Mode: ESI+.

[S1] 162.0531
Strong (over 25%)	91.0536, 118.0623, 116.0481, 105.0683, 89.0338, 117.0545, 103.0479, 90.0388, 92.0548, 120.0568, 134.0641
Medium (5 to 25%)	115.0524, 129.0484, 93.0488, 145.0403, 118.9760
Best ion formula, uncertain: C7H9NNaO2+. RT = 573 s

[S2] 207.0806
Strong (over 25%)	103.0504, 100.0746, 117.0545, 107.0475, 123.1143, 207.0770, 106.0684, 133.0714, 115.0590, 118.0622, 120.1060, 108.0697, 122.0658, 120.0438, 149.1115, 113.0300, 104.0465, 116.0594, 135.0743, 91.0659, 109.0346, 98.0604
By mass alone: 117.0545 C5H9O3+, 98.0604 C5H8NO+. Candidate ion formulas, none certain: C7H15N2O3S+, score 0.20. RT = 547 s

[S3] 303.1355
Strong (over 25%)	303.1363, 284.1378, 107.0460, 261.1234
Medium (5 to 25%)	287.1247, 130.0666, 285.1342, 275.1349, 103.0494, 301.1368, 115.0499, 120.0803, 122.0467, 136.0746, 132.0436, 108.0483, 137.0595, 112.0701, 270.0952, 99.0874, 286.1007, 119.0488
Precursor loses C2H2O to 261.1234. By mass alone: 120.0803 C8H10N+. RT = 540 s

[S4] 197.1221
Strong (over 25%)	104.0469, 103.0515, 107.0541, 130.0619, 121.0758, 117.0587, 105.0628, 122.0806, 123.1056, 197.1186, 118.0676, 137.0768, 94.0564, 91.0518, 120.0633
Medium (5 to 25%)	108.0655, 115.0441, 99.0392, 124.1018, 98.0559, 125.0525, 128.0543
By mass alone: 122.0806 C4H12NO3+. RT = 450 s

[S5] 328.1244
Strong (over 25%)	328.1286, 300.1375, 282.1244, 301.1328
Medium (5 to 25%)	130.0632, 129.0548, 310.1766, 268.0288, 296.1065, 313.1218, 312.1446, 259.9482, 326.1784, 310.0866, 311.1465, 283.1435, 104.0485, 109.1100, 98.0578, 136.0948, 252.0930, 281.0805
By mass alone: 136.0948 C5H14NO3+. RT = 490 s

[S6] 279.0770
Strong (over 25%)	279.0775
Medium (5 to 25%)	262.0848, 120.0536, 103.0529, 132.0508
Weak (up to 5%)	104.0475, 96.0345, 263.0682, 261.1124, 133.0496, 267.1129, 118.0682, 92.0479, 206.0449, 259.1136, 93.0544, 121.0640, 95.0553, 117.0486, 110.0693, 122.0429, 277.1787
Unassigned. RT = 531 s

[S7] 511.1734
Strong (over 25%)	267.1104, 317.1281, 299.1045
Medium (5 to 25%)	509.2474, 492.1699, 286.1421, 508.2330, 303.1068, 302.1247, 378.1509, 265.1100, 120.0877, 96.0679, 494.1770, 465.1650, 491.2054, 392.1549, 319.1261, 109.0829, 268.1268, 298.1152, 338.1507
Precursor loses CH2O2 to 465.1650. RT = 500 s

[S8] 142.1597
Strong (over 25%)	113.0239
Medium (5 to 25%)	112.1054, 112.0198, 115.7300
Composition C9H20N+; not identified further. Much of the strong signal is not assigned to this ion. RT = 493 s

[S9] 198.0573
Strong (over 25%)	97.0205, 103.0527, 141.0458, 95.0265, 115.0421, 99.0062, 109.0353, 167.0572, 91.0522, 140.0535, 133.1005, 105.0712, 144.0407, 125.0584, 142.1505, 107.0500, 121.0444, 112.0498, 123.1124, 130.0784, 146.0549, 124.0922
Unknown. RT = 526 s

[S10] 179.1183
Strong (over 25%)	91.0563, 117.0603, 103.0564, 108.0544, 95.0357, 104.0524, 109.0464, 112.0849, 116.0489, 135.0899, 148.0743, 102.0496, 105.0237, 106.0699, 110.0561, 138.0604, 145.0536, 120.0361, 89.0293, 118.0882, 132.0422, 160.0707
Precursor loses CH5N to 148.0743. RT = 550 s

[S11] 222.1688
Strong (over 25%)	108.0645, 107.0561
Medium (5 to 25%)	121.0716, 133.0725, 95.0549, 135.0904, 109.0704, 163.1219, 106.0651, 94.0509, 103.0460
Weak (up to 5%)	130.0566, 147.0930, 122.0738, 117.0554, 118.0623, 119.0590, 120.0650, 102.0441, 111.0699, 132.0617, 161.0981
By mass alone: 163.1219 C10H15N2+, 108.0645 C3H10NO3+. RT = 488 s

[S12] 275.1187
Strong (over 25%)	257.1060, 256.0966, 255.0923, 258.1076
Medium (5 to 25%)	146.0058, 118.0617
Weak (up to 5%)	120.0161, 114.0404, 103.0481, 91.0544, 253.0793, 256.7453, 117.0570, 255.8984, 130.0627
Ion C18H15N2O+, likely [M+H]+ of C18H14N2O; structure open. (p = 0.84). RT = 599 s.
Peaks: 257.1060: C18H13N2+

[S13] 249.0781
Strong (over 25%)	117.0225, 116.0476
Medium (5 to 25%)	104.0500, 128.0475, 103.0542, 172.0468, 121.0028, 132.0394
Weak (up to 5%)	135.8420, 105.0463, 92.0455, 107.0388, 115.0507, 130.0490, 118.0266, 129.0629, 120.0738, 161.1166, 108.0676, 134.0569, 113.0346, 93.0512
By mass alone: 104.0500 C7H6N+, 103.0542 C8H7+. RT = 470 s

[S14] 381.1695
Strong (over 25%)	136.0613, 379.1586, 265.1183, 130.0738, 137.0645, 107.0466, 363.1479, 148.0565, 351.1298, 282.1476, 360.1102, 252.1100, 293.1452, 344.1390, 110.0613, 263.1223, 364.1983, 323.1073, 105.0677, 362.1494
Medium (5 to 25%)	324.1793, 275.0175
Unknown. RT = 555 s

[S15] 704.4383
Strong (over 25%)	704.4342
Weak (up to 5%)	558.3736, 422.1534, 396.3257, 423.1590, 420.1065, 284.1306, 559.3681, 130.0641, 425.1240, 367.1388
Best ion formula, uncertain: C39H62NO10+. A better scan would help confirm this. (p = 0.70). RT = 570 s.
Peaks: 130.0641: C9H8N+; 284.1306: C10H22NO8+; 367.1388: C18H23O8+; 396.3257: C27H42NO+; 704.4342: C39H62NO10+ (precursor)

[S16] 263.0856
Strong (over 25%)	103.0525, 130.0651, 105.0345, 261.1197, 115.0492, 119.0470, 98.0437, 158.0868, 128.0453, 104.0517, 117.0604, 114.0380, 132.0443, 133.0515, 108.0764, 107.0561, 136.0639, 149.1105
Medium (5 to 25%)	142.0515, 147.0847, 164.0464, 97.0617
By mass alone: 130.0651 C9H8N+. RT = 507 s

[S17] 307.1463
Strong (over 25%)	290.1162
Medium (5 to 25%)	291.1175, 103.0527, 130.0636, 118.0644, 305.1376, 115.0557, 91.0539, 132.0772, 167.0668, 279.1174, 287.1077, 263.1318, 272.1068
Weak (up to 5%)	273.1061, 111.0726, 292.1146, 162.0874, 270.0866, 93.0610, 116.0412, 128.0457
Ion C19H19N2O2+, likely [M+H]+ of C19H18N2O2; structure open. (p = 0.82). RT = 604 s.
Peaks: 91.0539: C7H7+; 103.0527: C8H7+; 118.0644: C8H8N+; 130.0636: C9H8N+; 272.1068: C19H14NO+; 290.1162: C19H16NO2+

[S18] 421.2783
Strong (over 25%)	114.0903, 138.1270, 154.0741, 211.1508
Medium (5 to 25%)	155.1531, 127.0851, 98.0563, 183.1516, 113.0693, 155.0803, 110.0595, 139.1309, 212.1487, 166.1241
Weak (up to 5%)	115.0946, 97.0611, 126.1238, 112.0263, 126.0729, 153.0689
Best ion formula, uncertain: C22H37N4O4+. (p = 0.65). RT = 451 s.
Ranked candidates for C11H18N2O2 [2M+H]+: Cyclo(proline-leucine), CC(C)CC1NC(=O)C2CCCN2C1=O (0.30); not listed (0.70)
Peaks: 110.0595: C6H8NO+; 113.0693: C5H9N2O+; 114.0903: C6H12NO+; 127.0851: C6H11N2O+; 138.1270: C9H16N+; 155.1531: C9H19N2+

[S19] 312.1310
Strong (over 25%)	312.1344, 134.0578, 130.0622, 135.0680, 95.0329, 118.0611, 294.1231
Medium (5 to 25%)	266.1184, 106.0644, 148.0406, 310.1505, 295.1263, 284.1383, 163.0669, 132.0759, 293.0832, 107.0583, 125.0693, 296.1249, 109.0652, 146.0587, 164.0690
By mass alone: 109.0652 C7H9O+, 106.0644 C7H8N+. RT = 472 s

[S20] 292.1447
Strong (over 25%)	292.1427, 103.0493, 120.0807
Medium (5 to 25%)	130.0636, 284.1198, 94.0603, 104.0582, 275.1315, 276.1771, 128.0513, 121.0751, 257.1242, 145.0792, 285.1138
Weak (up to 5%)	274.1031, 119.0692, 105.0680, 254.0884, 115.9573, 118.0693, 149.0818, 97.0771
By mass alone: 120.0807 C8H10N+, 119.0692 C5H11O3+. RT = 515 s

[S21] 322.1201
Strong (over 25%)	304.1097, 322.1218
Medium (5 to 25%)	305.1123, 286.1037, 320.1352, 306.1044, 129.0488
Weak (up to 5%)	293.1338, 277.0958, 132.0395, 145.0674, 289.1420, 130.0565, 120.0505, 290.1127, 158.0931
Ion C18H16N3O3+, likely [M+H]+ of C18H15N3O3; structure open. RT = 579 s

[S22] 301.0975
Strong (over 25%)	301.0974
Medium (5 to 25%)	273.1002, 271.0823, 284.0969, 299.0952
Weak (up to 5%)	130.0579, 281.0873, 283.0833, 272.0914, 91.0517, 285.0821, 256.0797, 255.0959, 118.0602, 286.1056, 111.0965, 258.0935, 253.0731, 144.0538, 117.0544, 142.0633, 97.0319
Precursor loses H2O to 283.0833, HF to 281.0873, CO to 273.1002. By mass alone: 117.0544 C5H9O3+. RT = 594 s

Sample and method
Organism or sample type: Bacteria (unidentified marine isolate)
Instrument: micrOTOF-Q II
Study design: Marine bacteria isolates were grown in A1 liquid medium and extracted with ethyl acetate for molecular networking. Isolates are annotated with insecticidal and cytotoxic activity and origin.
This injection: medium: A1 liquid medium; extract: ethyl acetate; insecticidal activity class: C; method: C18 reverse phase, ESI positive, micrOTOF-Q II; material: bacterial culture extract
Data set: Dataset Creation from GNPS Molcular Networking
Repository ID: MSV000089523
